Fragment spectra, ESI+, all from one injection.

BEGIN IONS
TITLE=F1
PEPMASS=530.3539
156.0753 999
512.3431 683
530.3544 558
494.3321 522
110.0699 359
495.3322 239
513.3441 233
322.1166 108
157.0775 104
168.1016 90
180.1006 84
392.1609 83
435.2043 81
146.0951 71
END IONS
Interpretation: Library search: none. No formula scored well. Mass differences fit H2O to 512.3431, 2 H2O to 494.3321. Observed at 379 s.

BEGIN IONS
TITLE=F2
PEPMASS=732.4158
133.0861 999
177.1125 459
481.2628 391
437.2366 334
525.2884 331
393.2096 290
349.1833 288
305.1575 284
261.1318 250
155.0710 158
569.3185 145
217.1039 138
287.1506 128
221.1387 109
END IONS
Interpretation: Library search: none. Candidate ion formulas, none certain: C36H62NO14+ (score 0.34, explains 93%). Fragments with one fitting formula: 155.0710 C8H11O3+, 133.0861 C6H13O3+. Possible markers: 133.0861 (polyethylene glycol unit). Observed at 305 s.

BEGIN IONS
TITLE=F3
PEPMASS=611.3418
168.1015 999 C9H14NO2+
293.1847 736 C16H25N2O3+
275.1745 433 C16H23N2O2+
150.0904 393 C9H12NO+
180.1006 304
294.1874 157
276.1770 105
108.0797 102 C7H10N+
169.1042 85
233.1629 72
166.0857 67 C9H12NO2+
151.0937 53
126.0914 41 C7H12NO+
319.1650 40
END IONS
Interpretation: Ion formula probably C33H47N4O7+. Likely class: Tetrapyrroles and derivatives. Observed at 388 s.

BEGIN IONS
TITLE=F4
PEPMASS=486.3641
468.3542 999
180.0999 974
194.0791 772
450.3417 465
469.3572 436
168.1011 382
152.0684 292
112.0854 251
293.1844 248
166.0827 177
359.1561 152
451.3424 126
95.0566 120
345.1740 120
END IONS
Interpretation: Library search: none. No formula scored well. Mass differences fit H2O to 468.3542, 2 H2O to 450.3417. Observed at 359 s.

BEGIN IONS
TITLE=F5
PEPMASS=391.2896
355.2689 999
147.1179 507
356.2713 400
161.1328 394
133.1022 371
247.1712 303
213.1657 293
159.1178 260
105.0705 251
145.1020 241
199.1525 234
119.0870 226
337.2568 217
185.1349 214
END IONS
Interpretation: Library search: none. No formula scored well. Mass differences fit 2 H2O to 355.2689, 3 H2O to 337.2568. Fragments with one fitting formula: 161.1328 C12H17+, 145.1020 C11H13+, 105.0705 C8H9+. Observed at 375 s.

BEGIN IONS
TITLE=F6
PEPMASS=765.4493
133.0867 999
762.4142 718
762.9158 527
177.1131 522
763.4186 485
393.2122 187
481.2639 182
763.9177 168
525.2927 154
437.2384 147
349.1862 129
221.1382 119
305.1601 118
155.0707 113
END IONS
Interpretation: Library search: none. No formula scored well. Fragments with one fitting formula: 155.0707 C8H11O3+, 133.0867 C6H13O3+. Possible markers: 133.0867 (polyethylene glycol unit). Observed at 307 s.

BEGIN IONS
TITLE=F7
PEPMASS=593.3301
466.2291 999
456.2136 501 C24H30N3O6+
344.1690 373 C14H24N4O6+•
593.3277 363 precursor
467.2318 353
468.2433 344
299.1362 343
591.3109 259
345.1761 206 C14H25N4O6+
457.2157 186
470.2594 185
469.2474 166
266.0943 151 C20H12N+
343.1602 145 C14H23N4O6+
END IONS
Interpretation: C33H45N4O6+; most likely C33H44N4O6 as [M+H]+. No structure assigned. Likely class: Tetrapyrroles and derivatives. This scan alone may not settle the call. Observed at 364 s.
Candidates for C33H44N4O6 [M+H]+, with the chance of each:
10% CCC1=C(C)C(=O)NC1CC1=NC(=Cc2[nH]c(CC3NC(=O)C(CC)C3C)c(C)c2CCC(=O)O)C(CCC(=O)O)=C1C (in silico)
3% CCC=C(C)C(Cc1[nH]c(C=C2N=C(CC3NC(=O)C(C)=C3CC)C(C)=C2CCC(=O)O)c(CCC(=O)O)c1C)NC=O
87% something else

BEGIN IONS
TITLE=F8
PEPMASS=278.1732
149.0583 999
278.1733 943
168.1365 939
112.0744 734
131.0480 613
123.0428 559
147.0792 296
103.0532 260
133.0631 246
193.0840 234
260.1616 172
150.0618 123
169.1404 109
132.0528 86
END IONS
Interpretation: Ion formula probably C16H24NO3+. Observed at 334 s.

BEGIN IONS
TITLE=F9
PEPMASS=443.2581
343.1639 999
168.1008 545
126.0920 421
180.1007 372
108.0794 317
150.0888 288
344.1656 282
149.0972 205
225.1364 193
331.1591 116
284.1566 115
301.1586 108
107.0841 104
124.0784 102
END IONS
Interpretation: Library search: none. No formula scored well. Fragments with one fitting formula: 126.0920 C7H12NO+. Observed at 384 s.

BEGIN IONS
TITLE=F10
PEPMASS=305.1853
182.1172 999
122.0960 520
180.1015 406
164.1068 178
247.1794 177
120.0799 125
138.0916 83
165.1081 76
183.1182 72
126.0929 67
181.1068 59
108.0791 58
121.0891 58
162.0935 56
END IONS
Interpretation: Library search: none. Candidate ion formulas, none certain: C17H25N2O3+ (score 0.48, explains 66%). Fragments with one fitting formula: 138.0916 C8H12NO+, 122.0960 C8H12N+, 120.0799 C8H10N+. Observed at 339 s.

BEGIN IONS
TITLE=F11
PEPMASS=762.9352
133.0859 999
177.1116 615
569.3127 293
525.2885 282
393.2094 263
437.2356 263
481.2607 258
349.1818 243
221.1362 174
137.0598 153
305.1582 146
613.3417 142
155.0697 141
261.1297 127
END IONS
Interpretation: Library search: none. No formula scored well. Observed at 309 s.

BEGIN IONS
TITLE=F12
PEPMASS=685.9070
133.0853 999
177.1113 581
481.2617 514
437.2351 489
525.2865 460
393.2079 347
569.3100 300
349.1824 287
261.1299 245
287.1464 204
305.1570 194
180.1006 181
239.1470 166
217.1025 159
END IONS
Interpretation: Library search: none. No formula scored well. Observed at 302 s.

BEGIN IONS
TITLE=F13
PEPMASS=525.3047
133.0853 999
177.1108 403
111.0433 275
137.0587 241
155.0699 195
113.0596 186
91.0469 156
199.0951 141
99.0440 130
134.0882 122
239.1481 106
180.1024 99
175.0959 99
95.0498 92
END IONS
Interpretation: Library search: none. Candidate ion formulas, none certain: C28H45O9+ (score 0.42, explains 79%). Fragments with one fitting formula: 95.0498 C6H7O+. Observed at 313 s.

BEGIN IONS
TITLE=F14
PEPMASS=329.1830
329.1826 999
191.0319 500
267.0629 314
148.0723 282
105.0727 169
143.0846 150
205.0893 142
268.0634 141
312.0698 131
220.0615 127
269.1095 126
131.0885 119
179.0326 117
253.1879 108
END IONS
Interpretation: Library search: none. No formula scored well. Fragments with one fitting formula: 143.0846 C11H11+. Observed at 342 s.

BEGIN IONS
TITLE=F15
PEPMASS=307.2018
182.1175 999 C10H16NO2+
122.0968 777 C8H12N+
164.1067 180 C10H14NO+
247.1797 142 C15H23N2O+ (loss of C2H4O2)
183.1209 88
126.0907 79 C7H12NO+
123.0999 76
136.1116 50 C9H14N+
108.0802 47 C7H10N+
107.0730 30
119.0856 26
165.0923 26
180.1020 25
105.0705 25
END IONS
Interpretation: Ion formula probably C17H27N2O3+. Observed at 341 s.

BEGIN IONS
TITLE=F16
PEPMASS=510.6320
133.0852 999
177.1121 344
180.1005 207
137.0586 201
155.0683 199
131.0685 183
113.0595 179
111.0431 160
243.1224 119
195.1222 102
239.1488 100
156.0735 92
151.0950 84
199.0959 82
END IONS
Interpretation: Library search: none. No formula scored well. Observed at 312 s.

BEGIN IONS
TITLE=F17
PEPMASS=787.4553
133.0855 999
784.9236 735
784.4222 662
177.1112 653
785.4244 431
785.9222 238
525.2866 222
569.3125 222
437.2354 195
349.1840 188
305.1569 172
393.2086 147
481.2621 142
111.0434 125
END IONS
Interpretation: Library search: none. No formula scored well. Observed at 310 s.

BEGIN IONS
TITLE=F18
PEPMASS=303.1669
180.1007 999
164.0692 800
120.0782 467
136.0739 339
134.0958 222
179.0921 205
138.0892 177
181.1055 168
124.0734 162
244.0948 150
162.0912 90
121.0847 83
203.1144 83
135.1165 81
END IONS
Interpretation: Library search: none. Candidate ion formulas, none certain: C12H23N4O5+ (score 0.14, explains 83%). Fragments with one fitting formula: 135.1165 C10H15+, 134.0958 C9H12N+, 121.0847 C5H13O3+. Observed at 362 s.

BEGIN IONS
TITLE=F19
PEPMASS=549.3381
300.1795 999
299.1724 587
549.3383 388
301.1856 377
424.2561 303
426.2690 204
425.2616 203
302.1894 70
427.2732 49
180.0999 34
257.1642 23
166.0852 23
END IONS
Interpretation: Ion formula probably C32H43N4O4+. The selected precursor is its M+2 isotope peak. Observed at 363 s.

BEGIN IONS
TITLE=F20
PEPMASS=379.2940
361.2829 999 C22H37N2O2+ (loss of H2O)
344.2556 922 C22H34NO2+ (loss of H2O + NH3)
163.0750 590 C10H11O2+
273.1801 551
175.1117 472 C12H15O+
245.1877 442
255.1725 427
147.0798 414 C10H11O+
175.0762 364 C11H11O2+
161.0933 302
171.1176 300 C13H15+
345.2628 300
203.1057 299 C13H15O2+
187.1135 296
END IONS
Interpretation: Ion formula probably C22H39N2O3+. Observed at 388 s.

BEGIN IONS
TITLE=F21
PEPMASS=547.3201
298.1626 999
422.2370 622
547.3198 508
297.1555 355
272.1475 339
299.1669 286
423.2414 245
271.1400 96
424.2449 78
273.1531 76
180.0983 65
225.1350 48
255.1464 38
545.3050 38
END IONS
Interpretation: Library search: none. Candidate ion formulas, none certain: C30H47N2O5S+ (score 0.11, explains 100%). Observed at 346 s.

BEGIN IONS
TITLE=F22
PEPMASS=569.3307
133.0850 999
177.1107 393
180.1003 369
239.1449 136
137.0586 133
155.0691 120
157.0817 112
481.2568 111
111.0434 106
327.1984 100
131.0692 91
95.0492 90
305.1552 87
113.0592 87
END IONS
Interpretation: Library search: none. No formula scored well. Observed at 322 s.

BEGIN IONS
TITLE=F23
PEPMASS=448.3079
448.3084 999 precursor
207.0927 310 C14H11N2+
235.0980 190 C14H11N4+
190.0664 118
206.0858 81
180.0811 76 C13H10N+
291.1518 61
178.0793 60
180.1023 53
221.1287 41
168.1005 32 C7H12N4O+•
120.0798 29 C8H10N+
208.0992 28
446.3639 28
END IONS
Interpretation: Ion formula probably C27H38N5O+. Observed at 376 s.
Candidates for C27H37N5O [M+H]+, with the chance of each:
22% CCCCCCC(=O)N(Cc1ccc(-c2ccccc2-c2nn[nH]n2)cc1)C(C)C(C)CC
14% CCCCCC(=O)N(Cc1ccc(-c2ccccc2-c2nn[nH]n2)cc1)C(C)C(C)CCC
4% CCCCC(=O)N(Cc1ccc(-c2ccccc2-c2nn[nH]n2)cc1)C(C(C)C)C(C)(C)C
60% something else

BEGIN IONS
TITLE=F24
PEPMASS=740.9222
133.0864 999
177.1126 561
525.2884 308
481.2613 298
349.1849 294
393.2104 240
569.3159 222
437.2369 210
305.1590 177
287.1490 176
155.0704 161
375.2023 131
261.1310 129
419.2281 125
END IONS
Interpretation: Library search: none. No formula scored well. Fragments with one fitting formula: 155.0704 C8H11O3+, 133.0864 C6H13O3+. Possible markers: 133.0864 (polyethylene glycol unit). Observed at 305 s.

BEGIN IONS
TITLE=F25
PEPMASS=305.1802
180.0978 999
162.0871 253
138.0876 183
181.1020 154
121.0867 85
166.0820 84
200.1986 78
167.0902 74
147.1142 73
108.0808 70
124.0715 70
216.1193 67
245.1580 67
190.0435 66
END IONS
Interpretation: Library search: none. No formula scored well. Fragments with one fitting formula: 121.0867 C5H13O3+, 108.0808 C7H10N+. Observed at 330 s.

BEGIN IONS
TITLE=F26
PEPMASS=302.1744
123.0440 999 C7H7O2+
302.1754 799 precursor
112.0753 587 C6H10NO+
164.1062 436 C10H14NO+
169.0646 365 C12H9O+
179.1293 329 C11H17NO+•
141.0691 279 C11H9+
138.0913 202 C8H12NO+
243.1479 196
180.1360 150
148.0744 146
178.1223 136 C11H16NO+
170.0673 120
149.0599 117 C9H9O2+
END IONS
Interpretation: C18H24NO3+; most likely C18H23NO3 as [M+H]+. No structure assigned. Observed at 384 s.
Candidates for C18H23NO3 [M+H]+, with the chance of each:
17% O=C(C=CC=CCCc1ccc(O)c(O)c1)N1CCCCC1 (in silico)
83% something else

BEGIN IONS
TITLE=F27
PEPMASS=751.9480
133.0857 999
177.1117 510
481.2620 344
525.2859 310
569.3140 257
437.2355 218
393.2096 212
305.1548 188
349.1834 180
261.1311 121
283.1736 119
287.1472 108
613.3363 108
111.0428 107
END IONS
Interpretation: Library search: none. No formula scored well. Observed at 310 s.

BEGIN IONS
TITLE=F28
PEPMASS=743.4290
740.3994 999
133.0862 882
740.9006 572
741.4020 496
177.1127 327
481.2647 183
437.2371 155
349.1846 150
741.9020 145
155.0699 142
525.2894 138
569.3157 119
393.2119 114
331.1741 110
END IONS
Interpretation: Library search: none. No formula scored well. Fragments with one fitting formula: 133.0862 C6H13O3+. Possible markers: 133.0862 (polyethylene glycol unit). Observed at 304 s.

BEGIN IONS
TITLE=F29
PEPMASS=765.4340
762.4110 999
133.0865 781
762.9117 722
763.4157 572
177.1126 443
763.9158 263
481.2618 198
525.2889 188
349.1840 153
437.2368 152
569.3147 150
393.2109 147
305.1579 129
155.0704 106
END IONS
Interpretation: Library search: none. No formula scored well. Fragments with one fitting formula: 155.0704 C8H11O3+, 133.0865 C6H13O3+. Possible markers: 133.0865 (polyethylene glycol unit). Observed at 308 s.

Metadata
The study covers: Homo sapiens, Rattus norvegicus
Mass spectrometer: maXis
Preparation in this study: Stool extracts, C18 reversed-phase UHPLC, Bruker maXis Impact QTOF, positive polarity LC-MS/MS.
Material: stool
Method: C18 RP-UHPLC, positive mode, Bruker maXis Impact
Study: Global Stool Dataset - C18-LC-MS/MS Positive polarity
